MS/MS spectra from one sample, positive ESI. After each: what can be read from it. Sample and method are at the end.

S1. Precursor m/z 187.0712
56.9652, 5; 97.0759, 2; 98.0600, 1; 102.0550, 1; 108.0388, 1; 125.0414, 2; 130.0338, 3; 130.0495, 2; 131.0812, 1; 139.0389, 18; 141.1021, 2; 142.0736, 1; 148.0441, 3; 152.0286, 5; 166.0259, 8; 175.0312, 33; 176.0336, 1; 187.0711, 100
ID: Best ion formula, uncertain: C7H11N2O4+. This ion alone may not settle the call. Observed at 30 s.

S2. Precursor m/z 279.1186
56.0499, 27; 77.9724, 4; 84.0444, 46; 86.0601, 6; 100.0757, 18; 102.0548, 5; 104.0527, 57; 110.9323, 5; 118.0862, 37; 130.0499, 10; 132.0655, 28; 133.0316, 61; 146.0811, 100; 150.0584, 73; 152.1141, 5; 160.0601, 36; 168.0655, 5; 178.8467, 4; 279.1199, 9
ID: Tentatively Hydroxyethylethylenediaminetriacetic acid, O=C(O)CN(CCO)CCN(CC(=O)O)CC(=O)O (C10H18N2O7, [M+H]+). Estimated probability 0.57. Observed at 30 s.
Possible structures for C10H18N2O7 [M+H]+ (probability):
- 0.57 Hydroxyethylethylenediaminetriacetic acid, O=C(O)CN(CCO)CCN(CC(=O)O)CC(=O)O
- 0.06 O=CC(O)N(CCN(CCO)CC(=O)O)CC(=O)O
- 0.37 not listed
Annotated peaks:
- 56.0499 = C3H6N+
- 84.0444 = C4H6NO+
- 86.0601 = C4H8NO+
- 100.0757 = C5H10NO+
- 102.0548 = C4H8NO2+
- 118.0862 = C5H12NO2+
- 130.0499 = C5H8NO3+
- 132.0655 = C5H10NO3+
- 146.0811 = C6H12NO3+
- 160.0601 = C6H10NO4+
- 168.0655 = C8H10NO3+
- 279.1199 = C10H19N2O7+ precursor

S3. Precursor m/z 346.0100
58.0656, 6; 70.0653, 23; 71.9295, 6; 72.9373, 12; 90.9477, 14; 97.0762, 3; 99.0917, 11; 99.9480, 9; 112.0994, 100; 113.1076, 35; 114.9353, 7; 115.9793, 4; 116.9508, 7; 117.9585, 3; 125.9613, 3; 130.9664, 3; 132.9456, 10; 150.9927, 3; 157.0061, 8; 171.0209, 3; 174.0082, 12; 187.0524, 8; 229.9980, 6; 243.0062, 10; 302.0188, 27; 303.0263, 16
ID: Reads as iron adduct ion (FeC10H14N2O8+). Estimated probability 0.61. Observed at 34 s.

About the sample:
Organism: Homo sapiens
Mass spectrometer: Q Exactive
Time: Visit2
Material: blood plasma
Method: C18 positive mode Q Exactive
Sampling clock time: 11:15
Clinical group: sleep deprivation
Extract: methanol-water (4:1)
Data set: ONR Primary - Human-Plasma
Tags: GNPS, metabolomics, sleep, humans
